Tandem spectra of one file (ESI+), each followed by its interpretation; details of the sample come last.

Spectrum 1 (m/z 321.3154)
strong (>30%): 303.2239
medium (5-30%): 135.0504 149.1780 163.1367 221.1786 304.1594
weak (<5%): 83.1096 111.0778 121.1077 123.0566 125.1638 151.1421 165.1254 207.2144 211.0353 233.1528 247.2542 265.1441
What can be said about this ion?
Ion formula C22H41O+; adduct and structure open. This scan alone may not settle the call. Much of the strong signal is not assigned to this ion. Elutes at 34.4 min.

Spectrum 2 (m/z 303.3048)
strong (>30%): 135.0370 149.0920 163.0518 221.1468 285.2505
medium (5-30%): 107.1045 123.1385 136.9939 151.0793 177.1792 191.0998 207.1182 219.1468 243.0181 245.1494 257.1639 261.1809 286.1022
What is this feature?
Ion formula C22H39+; adduct and structure open. This scan alone may not settle the call. Much of the strong signal is not assigned to this ion. Elutes at 34.7 min.

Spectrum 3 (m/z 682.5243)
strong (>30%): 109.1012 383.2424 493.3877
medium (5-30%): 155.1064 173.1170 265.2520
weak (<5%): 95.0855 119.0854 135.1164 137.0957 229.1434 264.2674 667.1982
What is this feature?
Ion formula probably C39H72NO8+. Elutes at 34.9 min.
Fragment ions: 109.1012 = C8H13+; 119.0854 = C9H11+; 137.0957 = C9H13O+; 155.1064 = C9H15O2+; 173.1170 = C9H17O3+; 265.2520 = C18H33O+; 383.2424 = C21H35O6+; 493.3877 = C30H53O5+

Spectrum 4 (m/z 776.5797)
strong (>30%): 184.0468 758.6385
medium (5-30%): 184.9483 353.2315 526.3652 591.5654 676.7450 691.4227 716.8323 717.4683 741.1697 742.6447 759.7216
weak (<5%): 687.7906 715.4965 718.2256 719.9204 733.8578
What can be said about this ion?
Ion formula probably C42H83NO9P+. Elutes at 35.5 min.

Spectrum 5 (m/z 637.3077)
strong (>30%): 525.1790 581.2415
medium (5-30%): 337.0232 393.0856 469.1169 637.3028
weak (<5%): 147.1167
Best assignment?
Ranked ion formulas (unconfirmed): C29H49O15+ (93% of fragment height). The first would be C29H48O15 as [M+H]+. Under C29H49O15+: assigned ions: 581.2415 C25H41O15+, 525.1790 C21H33O15+, 469.1169 C17H25O15+, 393.0856 C11H21O15+, 337.0232 C7H13O15+. Elutes at 36.1 min.

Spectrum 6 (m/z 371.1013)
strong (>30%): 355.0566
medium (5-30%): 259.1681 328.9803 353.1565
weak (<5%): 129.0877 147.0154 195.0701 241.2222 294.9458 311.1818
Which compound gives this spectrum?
Reads as siloxane background ion. This scan alone may not settle the call. Elutes at 37.6 min.

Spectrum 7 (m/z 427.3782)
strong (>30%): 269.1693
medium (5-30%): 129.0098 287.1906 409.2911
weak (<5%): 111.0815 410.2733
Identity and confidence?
Ion formula C26H51O4+; adduct and structure open. This scan alone may not settle the call. Much of the strong signal is not assigned to this ion. Elutes at 37.8 min.

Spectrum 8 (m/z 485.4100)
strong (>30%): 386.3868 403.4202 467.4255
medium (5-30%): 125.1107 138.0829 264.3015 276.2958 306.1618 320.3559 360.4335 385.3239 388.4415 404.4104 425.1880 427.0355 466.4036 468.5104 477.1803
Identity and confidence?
Ion formula probably C31H53N2O2+. This scan alone may not settle the call. Elutes at 38.2 min.

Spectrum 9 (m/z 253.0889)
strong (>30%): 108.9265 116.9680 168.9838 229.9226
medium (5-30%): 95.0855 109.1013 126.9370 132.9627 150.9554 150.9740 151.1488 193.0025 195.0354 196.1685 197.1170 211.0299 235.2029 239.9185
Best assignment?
Low-mass fragments fit 109.1013 C8H13+, 95.0855 C7H11+. Elutes at 39.2 min.

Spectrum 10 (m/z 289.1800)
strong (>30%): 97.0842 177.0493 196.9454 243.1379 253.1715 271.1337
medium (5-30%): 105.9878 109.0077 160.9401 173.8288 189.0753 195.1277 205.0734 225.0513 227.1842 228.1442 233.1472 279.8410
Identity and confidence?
Losses from the precursor: C2H6O to 243.1379. Elutes at 39.6 min.

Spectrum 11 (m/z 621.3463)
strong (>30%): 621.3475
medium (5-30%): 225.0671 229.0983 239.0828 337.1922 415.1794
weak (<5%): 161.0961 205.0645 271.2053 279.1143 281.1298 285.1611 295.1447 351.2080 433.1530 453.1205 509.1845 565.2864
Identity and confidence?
Ranked ion formulas (unconfirmed): C34H55O6P2+ (87% of fragment height). Elutes at 39.8 min.

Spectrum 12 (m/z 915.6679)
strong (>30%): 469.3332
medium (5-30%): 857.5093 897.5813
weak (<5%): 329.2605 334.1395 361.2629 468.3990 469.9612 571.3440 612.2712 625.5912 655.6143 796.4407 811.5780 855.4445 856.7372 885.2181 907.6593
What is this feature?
Ion formula probably C56H92NaO8+. Elutes at 40.4 min.
Fragment ions: 469.3332 = C30H45O4+

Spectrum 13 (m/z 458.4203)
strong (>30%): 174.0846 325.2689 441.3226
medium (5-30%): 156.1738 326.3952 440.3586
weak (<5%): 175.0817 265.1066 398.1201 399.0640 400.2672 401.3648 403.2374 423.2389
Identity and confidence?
Ion formula C27H56NO4+; adduct and structure open. This scan alone may not settle the call. Much of the strong signal is not assigned to this ion. Elutes at 40.6 min.

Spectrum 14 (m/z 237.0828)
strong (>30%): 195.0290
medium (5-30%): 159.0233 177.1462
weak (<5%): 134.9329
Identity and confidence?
Reads as calcium adduct ion (CaC8H21O3S+). This scan alone may not settle the call. Elutes at 43.5 min.

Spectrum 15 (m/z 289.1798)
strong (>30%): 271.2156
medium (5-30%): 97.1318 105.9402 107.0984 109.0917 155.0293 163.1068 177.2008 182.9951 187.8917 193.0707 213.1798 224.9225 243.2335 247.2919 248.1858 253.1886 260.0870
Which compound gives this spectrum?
Ion formula C18H25O3+; adduct and structure open. This scan alone may not settle the call. Much of the strong signal is not assigned to this ion. Elutes at 43.9 min.

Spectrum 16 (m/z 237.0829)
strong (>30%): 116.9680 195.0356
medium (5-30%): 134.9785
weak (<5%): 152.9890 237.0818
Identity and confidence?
Reads as calcium adduct ion (CaC8H21O3S+). Elutes at 44.9 min.

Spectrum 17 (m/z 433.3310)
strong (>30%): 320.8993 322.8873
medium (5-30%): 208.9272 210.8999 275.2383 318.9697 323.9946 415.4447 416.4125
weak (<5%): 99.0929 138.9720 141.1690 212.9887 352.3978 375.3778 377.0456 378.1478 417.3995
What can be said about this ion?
Ion formula probably C27H45O4+. Much of the strong signal is not assigned to this ion. Elutes at 45.5 min.

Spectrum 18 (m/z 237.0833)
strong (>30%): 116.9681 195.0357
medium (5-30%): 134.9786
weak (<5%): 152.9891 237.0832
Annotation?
Reads as calcium adduct ion (CaC8H21O3S+). Elutes at 46.0 min.

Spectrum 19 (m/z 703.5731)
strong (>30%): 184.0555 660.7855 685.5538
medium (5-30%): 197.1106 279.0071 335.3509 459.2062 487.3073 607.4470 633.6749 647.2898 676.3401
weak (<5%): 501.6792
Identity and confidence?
Ion formula probably C39H80N2O6P+. Elutes at 46.8 min.

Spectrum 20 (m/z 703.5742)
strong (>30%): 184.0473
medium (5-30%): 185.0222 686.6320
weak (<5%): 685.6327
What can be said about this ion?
Ion formula probably C39H80N2O6P+. Elutes at 48.8 min.

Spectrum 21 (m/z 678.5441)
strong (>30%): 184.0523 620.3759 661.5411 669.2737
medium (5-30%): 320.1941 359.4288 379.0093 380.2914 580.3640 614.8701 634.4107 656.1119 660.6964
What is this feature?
Ion formula probably C37H77NO7P+. Elutes at 50.5 min.

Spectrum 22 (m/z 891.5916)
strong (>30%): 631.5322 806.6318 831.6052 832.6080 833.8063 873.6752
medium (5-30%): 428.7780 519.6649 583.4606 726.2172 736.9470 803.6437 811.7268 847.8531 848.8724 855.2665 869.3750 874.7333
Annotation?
Ion formula probably C47H88O13P+. Another ion of the same compound would help confirm this. Much of the strong signal is not assigned to this ion. Elutes at 51.9 min.

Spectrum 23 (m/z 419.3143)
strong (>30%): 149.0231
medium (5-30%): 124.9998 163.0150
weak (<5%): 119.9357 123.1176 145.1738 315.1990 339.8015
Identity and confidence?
Ranked ion formulas (unconfirmed): C26H43O4+ (40% of fragment height). Elutes at 51.9 min.

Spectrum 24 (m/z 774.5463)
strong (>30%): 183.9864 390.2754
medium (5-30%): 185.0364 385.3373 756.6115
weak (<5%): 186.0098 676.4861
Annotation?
Ion formula C45H77NO7P+; adduct and structure open. This scan alone may not settle the call. Elutes at 53.1 min.
Fragment ions: 185.0364 = C8H10O3P+; 390.2754 = C20H41NO4P+

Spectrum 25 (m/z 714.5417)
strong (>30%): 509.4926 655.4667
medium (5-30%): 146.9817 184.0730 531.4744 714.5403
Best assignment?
Probably PC O-30:0, C38H78NO7P, as [M+Na]+. Elutes at 53.3 min.
Fragment ions: 146.9817 = C2H5NaO4P+; 509.4926 = C33H65O3+; 655.4667 = C35H69NaO7P+ (C3H9N lost); 714.5403 = C38H78NNaO7P+ (precursor)

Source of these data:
Species: Homo sapiens
Acquired on: LTQ Orbitrap Velos
Study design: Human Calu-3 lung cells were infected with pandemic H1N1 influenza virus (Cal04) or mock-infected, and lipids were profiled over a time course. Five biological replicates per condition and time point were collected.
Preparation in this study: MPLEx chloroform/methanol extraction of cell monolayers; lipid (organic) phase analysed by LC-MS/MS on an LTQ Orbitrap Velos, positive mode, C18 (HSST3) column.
Sample metadata: strain: Calu-3; extract: MPLEx chloroform/methanol, organic phase (lipids); time: 36 h; material: cultured lung cells, lipid extract; method: lipidomics LC-MS/MS, positive mode, C18 column, LTQ Orbitrap Velos; treatment: pandemic H1N1 influenza virus (Cal04)
Data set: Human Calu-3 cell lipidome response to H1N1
Keywords: omics, lipidomics, H7N9
Accession: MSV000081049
